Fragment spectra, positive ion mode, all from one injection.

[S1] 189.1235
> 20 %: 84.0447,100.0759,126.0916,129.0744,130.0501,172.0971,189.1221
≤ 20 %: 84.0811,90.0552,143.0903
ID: Precursor loses NH3 to 172.0971, C3H9N to 130.0501. By mass alone: 172.0971 C8H14NO3+, 130.0501 C5H8NO3+, 126.0916 C7H12NO+, 100.0759 C5H10NO+, 90.0552 C3H8NO2+, 84.0811 C5H10N+, 84.0447 C4H6NO+. Commonly read as 84.0447 (glutamate or glutamine fragment), though other structures fit. Retention 0.6 min.

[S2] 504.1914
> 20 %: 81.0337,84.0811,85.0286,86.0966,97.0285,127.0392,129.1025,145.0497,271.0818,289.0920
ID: Ranked ion formulas (unconfirmed): C23H30N5O6S+ (score 0.10, explains 95%). By mass alone: 145.0497 C6H9O4+, 129.1025 C6H13N2O+, 127.0392 C6H7O3+, 97.0285 C5H5O2+, 86.0966 C5H12N+, 85.0286 C4H5O2+, 84.0811 C5H10N+, 81.0337 C5H5O+. Commonly read as 86.0966 (leucine or isoleucine immonium), 84.0811 (lysine or pipecolate immonium), though other structures fit. Retention 0.6 min.

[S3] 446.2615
> 20 %: 84.0810 [C5H10N+],86.0966 [C5H12N+],129.1024 [C6H13N2O+],130.0863 [C6H12NO2+],147.1130 [C6H15N2O2+],260.1975 [C12H26N3O3+],446.2603 [C19H36N5O7+ precursor]
≤ 20 %: 97.0285 [C5H5O2+],143.1184 [C7H15N2O+],187.0718 [C7H11N2O4+]
ID: Ion C19H36N5O7+, likely [M+H]+ of C19H35N5O7; structure open. (p = 0.83). Retention 0.6 min.

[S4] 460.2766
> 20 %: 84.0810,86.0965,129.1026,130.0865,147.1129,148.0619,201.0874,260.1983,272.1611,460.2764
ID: Ranked ion formulas (unconfirmed): C20H38N5O7+ (score 0.16, explains 95%). By mass alone: 148.0619 C6H6N5+, 147.1129 C6H15N2O2+, 130.0865 C6H12NO2+, 129.1026 C6H13N2O+, 86.0965 C5H12N+, 84.0810 C5H10N+. Commonly read as 86.0965 (leucine or isoleucine immonium), 84.0810 (lysine or pipecolate immonium), though other structures fit. Retention 0.6 min.

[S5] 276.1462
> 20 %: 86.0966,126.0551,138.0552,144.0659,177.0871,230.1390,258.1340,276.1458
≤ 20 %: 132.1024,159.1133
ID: By mass alone: 159.1133 C7H15N2O2+, 144.0659 C6H10NO3+, 132.1024 C6H14NO2+, 126.0551 C6H8NO2+, 86.0966 C5H12N+. Commonly read as 86.0966 (leucine or isoleucine immonium), though other structures fit. Retention 0.6 min.

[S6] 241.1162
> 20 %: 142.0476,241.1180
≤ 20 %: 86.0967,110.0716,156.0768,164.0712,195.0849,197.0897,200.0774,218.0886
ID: Ranked ion formulas (unconfirmed): C9H18N2NaO4+ (score 0.08, explains 53%). By mass alone: 110.0716 C5H8N3+, 86.0967 C5H12N+. Commonly read as 110.0716 (histidine immonium), 86.0967 (leucine or isoleucine immonium), though other structures fit. Retention 0.6 min.

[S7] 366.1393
> 20 %: 121.0286 [C7H5O2+],150.0548 [C8H8NO2+],151.0392 [C8H7O3+],167.0341 [C8H7O4+],178.0499 [C9H8NO3+],179.0341 [C9H7O4+],182.0446 [C8H8NO4+],196.0611 [C9H10NO4+],197.0448 [C9H9O5+],316.1028 [C13H18NO8+ (CH6O2 lost)]
ID: [M+H]+ of C14H23NO10; a weak lead is N-acetyl-9-O-acetyl-2-O-methyl-alpha-neuraminic acid, COC1(C(=O)O)CC(O)C(NC(C)=O)C(C(O)C(O)COC(C)=O)O1 or something close to it. Likely class: Organooxygen compounds. (p = 0.52). Retention 0.7 min.
Ranked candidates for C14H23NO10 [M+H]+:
  N-acetyl-9-O-acetyl-2-O-methyl-alpha-neuraminic acid, COC1(C(=O)O)CC(O)C(NC(C)=O)C(C(O)C(O)COC(C)=O)O1: 39%
  COC(COC(C)=O)C(O)C1OC(O)(C(=O)O)CC(O)C1NC(C)=O: 6%
  COC1(C(=O)O)CC(OC(C)=O)C(NC(C)=O)C(C(O)C(O)CO)O1: 4%
  COC(CO)C(O)C1OC(O)(C(=O)O)CC(OC(C)=O)C1NC(C)=O: 3%
  COC(C(O)C(C)=O)C(O)C1OC(O)(C(=O)O)CC(O)C1NC(C)=O: 3%
  other: 45%

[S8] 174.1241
> 20 %: 174.1240 [C7H16N3O2+ precursor]
≤ 20 %: 87.0442 [C4H7O2+ (C3H9N3 lost)],95.0854,101.0601 [C5H9O2+ (C2H7N3 lost)],104.0707 [C4H10NO2+ (C3H6N2 lost)],115.0754 [C6H11O2+ (CH5N3 lost)],128.0166,128.0706 [C6H10NO2+ (CH6N2 lost)],143.0817 [C6H11N2O2+ (CH5N lost)],157.0976 [C7H13N2O2+ (NH3 lost)]
ID: Ion C7H16N3O2+, likely [M+H]+ of C7H15N3O2; structure open. (p = 0.77). Retention 0.7 min.
Ranked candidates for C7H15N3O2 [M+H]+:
  CN=C(NC)NCCCC(=O)O (in silico): 20%
  other: 80%

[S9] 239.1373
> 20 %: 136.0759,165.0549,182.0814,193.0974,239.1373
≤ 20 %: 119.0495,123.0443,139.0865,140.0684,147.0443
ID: Ion C10H20N2NaO3+, likely [M+Na]+ of C10H20N2O3; structure open. Retention 0.8 min.

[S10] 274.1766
> 20 %: 86.0966 [C5H12N+],157.1338 [C8H17N2O+],185.1288 [C9H17N2O2+ (C3H7NO2 lost)]
≤ 20 %: 83.0494,161.0925 [C6H13N2O3+],203.1396
ID: Ion C12H24N3O4+, likely [M+H]+ of C12H23N3O4; structure open. Likely class: Polypeptides. (p = 0.99). Retention 0.9 min.
Ranked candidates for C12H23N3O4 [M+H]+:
  Ile-Ala-Ala, CCC(C)C(N)C(=O)NC(C)C(=O)NC(C)C(=O)O: 13%
  Leu-Ala-Ala, CC(C)CC(N)C(=O)NC(C)C(=O)NC(C)C(=O)O: 7%
  Ala-Ile-Ala, CCC(C)C(NC(=O)C(C)N)C(=O)NC(C)C(=O)O: 5%
  Ala-Leu-Ala, CC(C)CC(NC(=O)C(C)N)C(=O)NC(C)C(=O)O: 3%
  other: 72%

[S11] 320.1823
> 20 %: 86.0966 [C5H12N+],173.1287 [C8H17N2O2+]
≤ 20 %: 87.0555 [C3H7N2O+],120.0656 [C4H10NO3+],128.1075 [C7H14NO+],201.1236 [C9H17N2O3+],215.1398 [C10H19N2O3+],217.0822,302.1714 [C13H24N3O5+ (H2O lost)]
ID: Ion C13H26N3O6+, likely [M+H]+ of C13H25N3O6; structure open. Likely class: Polypeptides. (p = 0.97). Retention 0.9 min.
Ranked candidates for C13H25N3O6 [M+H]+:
  Ser-Ile-Thr, CCC(C)C(NC(=O)C(N)CO)C(=O)NC(C(=O)O)C(C)O: 30%
  Ser-Leu-Thr, CC(C)CC(NC(=O)C(N)CO)C(=O)NC(C(=O)O)C(C)O: 7%
  other: 63%

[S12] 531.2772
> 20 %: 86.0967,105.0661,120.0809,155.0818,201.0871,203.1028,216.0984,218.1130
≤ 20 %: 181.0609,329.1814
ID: By mass alone: 155.0818 C7H11N2O2+, 120.0809 C8H10N+, 105.0661 C3H9N2O2+, 86.0967 C5H12N+. Commonly read as 120.0809 (phenylalanine immonium), 86.0967 (leucine or isoleucine immonium), though other structures fit. Retention 2.0 min.

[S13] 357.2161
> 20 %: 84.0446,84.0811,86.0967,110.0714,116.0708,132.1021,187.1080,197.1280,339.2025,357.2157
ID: By mass alone: 132.1021 C6H14NO2+, 116.0708 C5H10NO2+, 110.0714 C5H8N3+, 86.0967 C5H12N+, 84.0811 C5H10N+, 84.0446 C4H6NO+. Commonly read as 110.0714 (histidine immonium), 86.0967 (leucine or isoleucine immonium), 84.0811 (lysine or pipecolate immonium), though other structures fit. Retention 2.0 min.

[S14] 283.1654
> 20 %: 89.0600,283.1673 [C14H23N2O4+ precursor]
≤ 20 %: 84.0811 [C5H10N+],86.0968 [C5H12N+],104.0531,120.0807 [C8H10N+],133.0862,134.0966 [C9H12N+],156.0773,237.1237 [C12H17N2O3+ (C2H6O lost)]
ID: Tentative composition C14H23N2O4+. This ion alone may not settle the call. (p = 0.81). Retention 2.0 min.

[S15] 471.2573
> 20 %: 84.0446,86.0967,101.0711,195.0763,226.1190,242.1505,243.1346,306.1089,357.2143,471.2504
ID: Ranked ion formulas (unconfirmed): C20H35N6O7+ (score 0.21, explains 86%). By mass alone: 101.0711 C4H9N2O+, 86.0967 C5H12N+, 84.0446 C4H6NO+. Commonly read as 86.0967 (leucine or isoleucine immonium), 84.0446 (glutamate or glutamine fragment), though other structures fit. Retention 2.1 min.

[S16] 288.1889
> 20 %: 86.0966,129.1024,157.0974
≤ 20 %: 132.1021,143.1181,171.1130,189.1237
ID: By mass alone: 132.1021 C6H14NO2+, 86.0966 C5H12N+. Commonly read as 86.0966 (leucine or isoleucine immonium), though other structures fit. Retention 2.1 min.

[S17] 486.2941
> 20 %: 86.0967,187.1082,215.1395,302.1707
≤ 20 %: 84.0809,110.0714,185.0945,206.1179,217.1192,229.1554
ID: By mass alone: 110.0714 C5H8N3+, 86.0967 C5H12N+, 84.0809 C5H10N+. Commonly read as 86.0967 (leucine or isoleucine immonium), 84.0809 (lysine or pipecolate immonium), though other structures fit. Retention 2.1 min.

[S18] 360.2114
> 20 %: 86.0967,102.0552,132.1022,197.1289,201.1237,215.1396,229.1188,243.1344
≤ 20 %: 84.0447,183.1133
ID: By mass alone: 132.1022 C6H14NO2+, 102.0552 C4H8NO2+, 86.0967 C5H12N+, 84.0447 C4H6NO+. Commonly read as 86.0967 (leucine or isoleucine immonium), though other structures fit. Retention 2.1 min.

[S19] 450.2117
> 20 %: 86.0967 [C5H12N+],120.0810 [C8H10N+],122.0715,181.0498 [C9H9O4+],195.0655 [C10H11O4+],418.1626 [C22H26O8+•]
≤ 20 %: 123.0746,133.0609,215.1393,216.1427
ID: Ion C23H32NO8+, likely [M]+ of C23H32NO8; structure open. A better scan would help confirm this. (p = 0.74). Retention 2.1 min.
Ranked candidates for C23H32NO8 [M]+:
  COc1cc(C(O)C(CO)Oc2ccc(C(=O)OCC[N+](C)(C)C)cc2OC)ccc1O (in silico): 14%
  other: 86%

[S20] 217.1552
> 20 %: 86.0967 [C5H12N+],144.0811,145.0761,146.1179 [C7H16NO2+ (C3H5NO lost)]
≤ 20 %: 81.0702 [C6H9+],97.0645 [C6H9O+],118.0654 [C8H8N+ (C2H13NO3 lost)],135.0810 [C9H11O+ (CH10N2O2 lost)],157.1338 [C8H17N2O+ (C2H4O2 lost)],217.1569 [C10H21N2O3+ precursor]
ID: Tentative composition C10H21N2O3+. (p = 0.79). Retention 2.1 min.

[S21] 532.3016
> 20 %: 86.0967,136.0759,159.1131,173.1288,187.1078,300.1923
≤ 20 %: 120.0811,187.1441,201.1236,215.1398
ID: Ranked ion formulas (unconfirmed): C28H42N3O7+ (score 0.19, explains 96%). By mass alone: 173.1288 C8H17N2O2+, 159.1131 C7H15N2O2+, 136.0759 C8H10NO+, 120.0811 C8H10N+, 86.0967 C5H12N+. Commonly read as 136.0759 (tyrosine immonium), 86.0967 (leucine or isoleucine immonium), though other structures fit. Retention 2.1 min.

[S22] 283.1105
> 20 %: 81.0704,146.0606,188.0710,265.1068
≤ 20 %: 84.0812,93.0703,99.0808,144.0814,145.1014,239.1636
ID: By mass alone: 145.1014 C11H13+, 144.0814 C10H10N+, 99.0808 C6H11O+, 93.0703 C7H9+, 84.0812 C5H10N+, 81.0704 C6H9+. Retention 2.2 min.

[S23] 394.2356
> 20 %: 86.0967 [C5H12N+],136.0759 [C8H10NO+],235.1446 [C13H19N2O2+]
≤ 20 %: 120.0809 [C8H10N+],166.0861 [C9H12NO2+],217.1364,231.1702 [C11H23N2O3+],249.1604 [C14H21N2O2+],263.1398 [C14H19N2O3+],394.2325 [C20H32N3O5+ precursor]
ID: [M+H]+ of C20H31N3O5; a weak lead is Tyr-Leu-Val, CC(C)CC(NC(=O)C(N)Cc1ccc(O)cc1)C(=O)NC(C(=O)O)C(C)C or something close to it. Likely class: Carboxylic acids and derivatives. (p = 0.52). Retention 2.2 min.
Ranked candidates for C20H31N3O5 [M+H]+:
  Tyr-Leu-Val, CC(C)CC(NC(=O)C(N)Cc1ccc(O)cc1)C(=O)NC(C(=O)O)C(C)C: 35%
  Tyr-Ile-Val, CCC(C)C(NC(=O)C(N)Cc1ccc(O)cc1)C(=O)NC(C(=O)O)C(C)C: 5%
  Tyr-Val-Leu, CC(C)CC(NC(=O)C(NC(=O)C(N)Cc1ccc(O)cc1)C(C)C)C(=O)O: 4%
  other: 56%

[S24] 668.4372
> 20 %: 86.0966 [C5H12N+],227.1759 [C12H23N2O2+],244.1297 [C10H18N3O4+],326.2444 [C17H32N3O3+]
≤ 20 %: 120.0810 [C8H10N+],147.0766 [C5H11N2O3+],185.1653 [C10H21N2O+],199.1808 [C11H23N2O+],213.1598 [C11H21N2O2+],343.1981 [C15H27N4O5+]
ID: Ion C32H58N7O8+, likely [M+H]+ of C32H57N7O8; structure open. (p = 0.89). Retention 2.2 min.

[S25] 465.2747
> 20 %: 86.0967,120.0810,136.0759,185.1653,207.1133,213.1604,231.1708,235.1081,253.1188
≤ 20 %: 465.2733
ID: Ranked ion formulas (unconfirmed): C28H37N2O4+ (score 0.15, explains 85%). By mass alone: 136.0759 C8H10NO+, 120.0810 C8H10N+, 86.0967 C5H12N+. Commonly read as 136.0759 (tyrosine immonium), 120.0810 (phenylalanine immonium), 86.0967 (leucine or isoleucine immonium), though other structures fit. Retention 2.2 min.

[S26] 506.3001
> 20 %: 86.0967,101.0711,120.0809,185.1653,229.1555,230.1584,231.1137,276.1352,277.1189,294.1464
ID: Ranked ion formulas (unconfirmed): C28H41N3NaO4+ (score 0.10, explains 90%). By mass alone: 120.0809 C8H10N+, 101.0711 C4H9N2O+, 86.0967 C5H12N+. Commonly read as 120.0809 (phenylalanine immonium), 86.0967 (leucine or isoleucine immonium), though other structures fit. Retention 2.3 min.

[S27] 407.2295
> 20 %: 86.0967 [C5H12N+],120.0810 [C8H10N+],189.1237 [C8H17N2O3+],191.1181 [C11H15N2O+],219.1133 [C12H15N2O2+]
≤ 20 %: 132.1027 [C6H14NO2+],143.1181 [C7H15N2O+],205.0982 [C11H13N2O2+],276.1348 [C14H18N3O3+],346.1770 [C18H24N3O4+ (C2H7NO lost)]
ID: Ion C20H31N4O5+, likely [M+H]+ of C20H30N4O5; structure open. Likely class: Polypeptides. (p = 0.99). Retention 2.3 min.
Ranked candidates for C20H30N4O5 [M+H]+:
  CCC(C)C(NC(=O)CNC(=O)C(Cc1ccccc1)NC(=O)C(C)N)C(=O)O (in silico): 10%
  CC(C)CC(NC(=O)CNC(=O)C(Cc1ccccc1)NC(=O)C(C)N)C(=O)O (in silico): 3%
  other: 87%

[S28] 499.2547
> 20 %: 455.2281 [C22H32N4NaO5+ (C2H4O lost)],499.2531 [C24H36N4NaO6+ precursor]
≤ 20 %: 86.0965 [C5H12N+],120.0809 [C8H10N+],136.0760 [C8H10NO+],188.0684 [C9H11NNaO2+],211.1057 [C8H16N2NaO3+],312.1690 [C16H23N3NaO2+],358.1738 [C17H25N3NaO4+],402.1998 [C19H29N3NaO5+ (C5H7NO lost)]
ID: Ion C24H36N4NaO6+, likely [M+Na]+ of C24H36N4O6; structure open. (p = 0.90). Retention 2.3 min.
Ranked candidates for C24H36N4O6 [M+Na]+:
  CCC(C)C(NC(=O)C(N)C(C)O)C(=O)NC(Cc1ccccc1)C(=O)N1CCCC1C(=O)O (in silico): 11%
  CC(C)CC(NC(=O)C(N)C(C)O)C(=O)NC(Cc1ccccc1)C(=O)N1CCCC1C(=O)O (in silico): 4%
  other: 85%

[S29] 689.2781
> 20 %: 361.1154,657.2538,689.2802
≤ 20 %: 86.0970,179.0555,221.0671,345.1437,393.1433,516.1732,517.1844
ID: By mass alone: 86.0970 C5H12N+. Commonly read as 86.0970 (leucine or isoleucine immonium), though other structures fit. Retention 2.4 min.

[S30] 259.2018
> 20 %: 86.0967 [C5H12N+],146.1178 [C7H16NO2+]
≤ 20 %: 154.1231,199.1808 [C11H23N2O+ (C2H4O2 lost)],223.1448,241.1562,259.2015 [C13H27N2O3+ precursor]
ID: [M+H]+ of C13H26N2O3; a weak lead is Leu-leu-ome, COC(=O)C(CC(C)C)NC(=O)C(N)CC(C)C or something close to it. Likely class: Carboxylic acids and derivatives. (p = 0.52). Retention 2.4 min.
Ranked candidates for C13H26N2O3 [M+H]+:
  Leu-leu-ome, COC(=O)C(CC(C)C)NC(=O)C(N)CC(C)C: 52%
  other: 48%

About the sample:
Organism or sample type: Mus musculus
Instrument: Q Exactive
Preparation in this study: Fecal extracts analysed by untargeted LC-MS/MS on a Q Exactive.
Medium: normal chow diet
Material: feces
Treatment: BSH inactive (BSH-)
Data set: BSH diet mouse fecal QE
